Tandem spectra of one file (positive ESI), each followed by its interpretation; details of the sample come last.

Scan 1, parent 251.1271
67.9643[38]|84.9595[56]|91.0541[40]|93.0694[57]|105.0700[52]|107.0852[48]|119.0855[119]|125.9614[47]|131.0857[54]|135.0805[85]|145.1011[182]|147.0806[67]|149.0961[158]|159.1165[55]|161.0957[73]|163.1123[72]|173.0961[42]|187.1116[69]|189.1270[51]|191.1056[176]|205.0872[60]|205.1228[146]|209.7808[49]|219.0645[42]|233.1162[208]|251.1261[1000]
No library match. No confident formula. Mass differences fit H2O to 233.1162, C2H4O2 to 191.1056, CH2O2 + H2O to 187.1116, C5H8O4 to 119.0855. Small ions: 161.0957 C11H13O+, 149.0961 C10H13O+, 135.0805 C9H11O+, 119.0855 C9H11+, 107.0852 C8H11+, 105.0700 C8H9+, 93.0694 C7H9+, 91.0541 C7H7+. Often a marker: 91.0541 (benzyl or tropylium); isomers are possible. Elutes at 151 s.

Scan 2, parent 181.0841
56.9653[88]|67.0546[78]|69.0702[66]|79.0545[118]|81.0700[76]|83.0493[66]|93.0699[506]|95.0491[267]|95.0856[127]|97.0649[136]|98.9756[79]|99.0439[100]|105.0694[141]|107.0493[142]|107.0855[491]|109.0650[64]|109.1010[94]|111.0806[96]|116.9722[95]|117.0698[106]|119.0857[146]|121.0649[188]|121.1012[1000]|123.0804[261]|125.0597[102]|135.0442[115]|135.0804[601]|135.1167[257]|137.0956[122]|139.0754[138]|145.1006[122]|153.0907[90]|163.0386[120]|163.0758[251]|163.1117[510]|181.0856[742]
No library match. No confident formula. Small ions: 139.0754 C8H11O2+, 137.0956 C9H13O+, 135.0804 C9H11O+, 125.0597 C7H9O2+, 123.0804 C8H11O+, 121.0649 C8H9O+, 119.0857 C9H11+, 117.0698 C9H9+, 111.0806 C7H11O+, 109.1010 C8H13+, 109.0650 C7H9O+, 107.0855 C8H11+, 107.0493 C7H7O+, 105.0694 C8H9+, 99.0439 C5H7O2+, 97.0649 C6H9O+, 95.0856 C7H11+, 95.0491 C6H7O+, 93.0699 C7H9+, 83.0493 C5H7O+, 81.0700 C6H9+, 69.0702 C5H9+, 67.0546 C5H7+. Elutes at 154 s.

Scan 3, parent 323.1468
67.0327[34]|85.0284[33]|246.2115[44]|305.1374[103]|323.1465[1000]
Ion formula probably C15H24NaO6+. Elutes at 156 s.

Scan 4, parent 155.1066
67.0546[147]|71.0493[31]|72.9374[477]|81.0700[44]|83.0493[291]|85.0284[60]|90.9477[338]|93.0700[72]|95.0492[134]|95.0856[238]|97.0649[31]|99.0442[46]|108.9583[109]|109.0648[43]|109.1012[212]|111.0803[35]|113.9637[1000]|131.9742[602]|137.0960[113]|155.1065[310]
Ion C9H15O2+, likely [M+H]+ of C9H14O2; structure open. Some main peaks are unassigned, so the spectrum may be mixed. Elutes at 157 s.

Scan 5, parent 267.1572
71.0497[48] [C4H7O+]|93.0704[40] [C7H9+]|109.0651[40] [C7H9O+]|123.0803[32] [C8H11O+]|137.0593[40] [C8H9O2+]|145.1014[44]|175.1119[46] [C12H15O+ (CH9NaO3 lost)]|179.1064[34] [C11H15O2+ (C2H9NaO2 lost)]|203.1425[48]|221.1531[50]|239.1085[35]|249.1114[75]|249.1483[102]|267.1571[1000] [C13H24NaO4+ (precursor)]
Ion formula probably C13H24NaO4+. This scan alone may not settle the call. Elutes at 161 s.

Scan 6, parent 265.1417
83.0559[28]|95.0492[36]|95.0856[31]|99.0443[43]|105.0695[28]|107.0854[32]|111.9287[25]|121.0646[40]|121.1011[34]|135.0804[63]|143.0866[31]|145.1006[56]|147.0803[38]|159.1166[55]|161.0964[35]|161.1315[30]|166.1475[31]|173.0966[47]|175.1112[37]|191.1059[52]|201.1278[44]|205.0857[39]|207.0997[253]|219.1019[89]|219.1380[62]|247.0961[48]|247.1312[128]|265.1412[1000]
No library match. No confident formula. Mass differences fit H2O to 247.1312. Small ions: 135.0804 C9H11O+, 121.0646 C8H9O+, 107.0854 C8H11+, 105.0695 C8H9+, 99.0443 C5H7O2+, 95.0856 C7H11+, 95.0492 C6H7O+. Elutes at 161 s.

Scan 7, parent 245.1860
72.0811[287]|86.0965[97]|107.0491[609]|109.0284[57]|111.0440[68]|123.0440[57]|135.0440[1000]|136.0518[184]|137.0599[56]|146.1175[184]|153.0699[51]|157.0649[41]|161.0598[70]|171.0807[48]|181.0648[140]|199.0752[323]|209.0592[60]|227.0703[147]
Composition C12H25N2O3+; not identified further. This scan alone may not settle the call. Elutes at 164 s.

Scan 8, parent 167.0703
67.0544[39]|79.0544[139] [C6H7+ (C3H4O3 lost)]|81.0700[111] [C6H9+ (C3H2O3 lost)]|84.9598[170]|91.0542[47] [C7H7+ (C2H4O3 lost)]|93.0699[222] [C7H9+ (C2H2O3 lost)]|95.0856[40]|97.0645[53] [C6H9O+ (C3H2O2 lost)]|102.9702[48]|105.0700[62] [C8H9+ (CH2O3 lost)]|107.0855[1000]|109.0648[266] [C7H9O+ (C2H2O2 lost)]|111.0439[32]|120.9810[39]|121.0648[58] [C8H9O+ (CH2O2 lost)]|121.1011[420]|123.0805[43] [C8H11O+ (CO2 lost)]|125.0597[156] [C7H9O2+ (C2H2O lost)]|125.0960[77]|131.0855[66]|139.0753[66] [C8H11O2+ (CO lost)]|149.0600[43] [C9H9O2+ (H2O lost)]|149.0961[585]|167.0703[347] [C9H11O3+ (precursor)]
Ion C9H11O3+, likely [M+H]+ of C9H10O3; structure open. Elutes at 165 s.

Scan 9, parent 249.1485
105.0699[99] [C8H9+]|107.0859[210] [C8H11+]|119.0856[159] [C9H11+]|121.0648[154] [C8H9O+]|123.0804[131] [C8H11O+]|131.0852[132]|133.1009[158]|135.0807[157] [C9H11O+]|143.0853[158] [C11H11+]|145.1009[265]|147.0804[190] [C10H11O+]|147.1167[143]|151.0391[122] [C8H7O3+ (C7H14 lost)]|157.1013[233]|159.1167[179]|161.0598[116] [C10H9O2+ (C5H12O lost)]|161.0960[266] [C11H13O+ (C4H8O2 lost)]|161.1324[116] [C12H17+ (C3H4O3 lost)]|171.1168[277]|173.0956[178] [C12H13O+ (C3H8O2 lost)]|175.0745[169] [C11H11O2+ (C4H10O lost)]|175.1113[224] [C12H15O+ (C3H6O2 lost)]|175.1474[128] [C13H19+ (C2H2O3 lost)]|185.0959[134] [C13H13O+ (C2H8O2 lost)]|185.1324[200] [C14H17+ (CH2O2 + H2O lost)]|187.1115[115] [C13H15O+ (C2H6O2 lost)]|189.0913[172] [C12H13O2+ (C3H8O lost)]|189.1271[302] [C13H17O+ (C2H4O2 lost)]|191.1062[130] [C12H15O2+ (C3H6O lost)]|203.0707[142]|203.1063[309] [C13H15O2+ (C2H6O lost)]|203.1420[465]|213.1279[165] [C15H17O+ (2 H2O lost)]|231.1015[241]|231.1385[279] [C15H19O2+ (H2O lost)]|249.1476[1000] [C15H21O3+ (precursor)]
Ion C15H21O3+, likely [M+H]+ of C15H20O3; structure open. Elutes at 166 s.

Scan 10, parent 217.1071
55.0547[179] [C4H7+]|81.0701[81] [C6H9+]|83.0493[180] [C5H7O+]|83.0856[85] [C6H11+]|85.0648[63] [C5H9O+]|87.0441[87] [C4H7O2+]|101.0598[102] [C5H9O2+]|105.0698[131] [C8H9+]|107.0856[74] [C8H11+]|111.0440[324] [C6H7O2+]|119.0855[169] [C9H11+ (CH6O5 lost)]|127.0755[83] [C7H11O2+ (C3H6O3 lost)]|129.0544[163] [C6H9O3+ (C4H8O2 lost)]|129.0700[90]|131.0853[156]|133.1011[91]|143.0856[135]|145.1013[130]|147.0799[68]|147.1167[65]|155.0703[1000] [C8H11O3+ (C2H6O2 lost)]|157.1006[210]|159.1170[229]|161.0959[107]|171.1167[298]|173.0807[365] [C8H13O4+ (C2H4O lost)]|173.1323[80]|175.0753[95]|175.1115[152]|188.1554[61]|189.0905[95]|189.1269[79]|189.1638[74]|199.1113[127]|199.1486[177]|217.1063[385] [C10H17O5+ (precursor)]
Ion C10H17O5+, likely [M+H]+ of C10H16O5; structure open. Elutes at 166 s.
Chance of each structure: Lactone G (AA-DEG), O=C1CCCCC(=O)OCCOCCO1 as [M+H]+, p=30%; bis(2-hydroxyethyl) hexanedioate, O=C(CCCCC(=O)OCCO)OCCO as [M+H-H2O]+, p=6%; not listed, p=64%

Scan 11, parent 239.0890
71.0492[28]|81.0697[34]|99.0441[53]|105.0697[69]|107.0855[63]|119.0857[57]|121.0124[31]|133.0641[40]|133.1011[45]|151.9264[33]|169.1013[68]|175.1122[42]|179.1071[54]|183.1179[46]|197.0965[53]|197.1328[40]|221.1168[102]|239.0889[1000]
Ion formula probably C10H16NaO5+. Another ion of the same compound would help confirm this. Elutes at 166 s.

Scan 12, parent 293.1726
78.0621[18]|79.0175[19] [C5H3O+]|81.0700[21] [C6H9+]|93.0695[32] [C7H9+]|95.0492[21] [C6H7O+]|95.0852[23] [C7H11+]|107.0853[28] [C8H11+]|109.0647[28] [C7H9O+]|119.0856[25] [C9H11+]|135.0805[31] [C9H11O+]|137.0595[18] [C8H9O2+]|140.9706[17]|145.1010[36]|147.0802[35] [C10H11O+]|147.0913[40]|149.0957[21] [C10H13O+]|159.1163[31]|177.0903[26]|183.1171[21] [C14H15+]|229.1219[37]|229.1593[29]|247.1321[25]|275.1277[36]|275.1628[50]|293.1723[1000] [C15H26NaO4+ (precursor)]
Ion formula probably C15H26NaO4+. The call may need more than this one scan. Elutes at 168 s.

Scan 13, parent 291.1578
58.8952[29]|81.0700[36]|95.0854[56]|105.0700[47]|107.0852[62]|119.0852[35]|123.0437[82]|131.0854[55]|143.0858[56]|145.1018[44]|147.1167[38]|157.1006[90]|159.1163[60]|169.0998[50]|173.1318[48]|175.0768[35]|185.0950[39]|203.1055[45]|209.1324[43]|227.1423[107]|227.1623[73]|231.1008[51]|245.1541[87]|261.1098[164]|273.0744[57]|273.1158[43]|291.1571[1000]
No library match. No confident formula. Mass differences fit CH2O2 + H2O to 227.1423. Small ions: 143.0858 C11H11+, 123.0437 C7H7O2+, 119.0852 C9H11+, 107.0852 C8H11+, 105.0700 C8H9+, 95.0854 C7H11+, 81.0700 C6H9+. Elutes at 168 s.

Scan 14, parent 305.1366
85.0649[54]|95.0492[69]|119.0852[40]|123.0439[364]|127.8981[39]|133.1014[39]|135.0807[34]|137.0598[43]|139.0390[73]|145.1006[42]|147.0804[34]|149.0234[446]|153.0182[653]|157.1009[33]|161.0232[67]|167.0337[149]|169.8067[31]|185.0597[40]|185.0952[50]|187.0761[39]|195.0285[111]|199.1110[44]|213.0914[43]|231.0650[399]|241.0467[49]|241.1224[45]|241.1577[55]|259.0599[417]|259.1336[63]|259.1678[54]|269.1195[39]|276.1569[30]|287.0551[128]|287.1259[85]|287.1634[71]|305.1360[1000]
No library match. No confident formula. Mass differences fit H2O to 287.1259. Small ions: 139.0390 C7H7O3+, 137.0598 C8H9O2+, 135.0807 C9H11O+, 123.0439 C7H7O2+, 119.0852 C9H11+, 95.0492 C6H7O+, 85.0649 C5H9O+. Elutes at 169 s.

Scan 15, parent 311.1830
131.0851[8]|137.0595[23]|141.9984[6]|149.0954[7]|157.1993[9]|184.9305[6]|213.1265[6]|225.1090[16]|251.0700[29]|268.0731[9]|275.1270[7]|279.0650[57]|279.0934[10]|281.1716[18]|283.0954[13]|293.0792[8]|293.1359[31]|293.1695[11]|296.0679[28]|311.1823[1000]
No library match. No confident formula. Mass differences fit CH2O to 281.1716. Elutes at 172 s.

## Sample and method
Source given for the study: environmental samples
MS platform: Q Exactive
Sample: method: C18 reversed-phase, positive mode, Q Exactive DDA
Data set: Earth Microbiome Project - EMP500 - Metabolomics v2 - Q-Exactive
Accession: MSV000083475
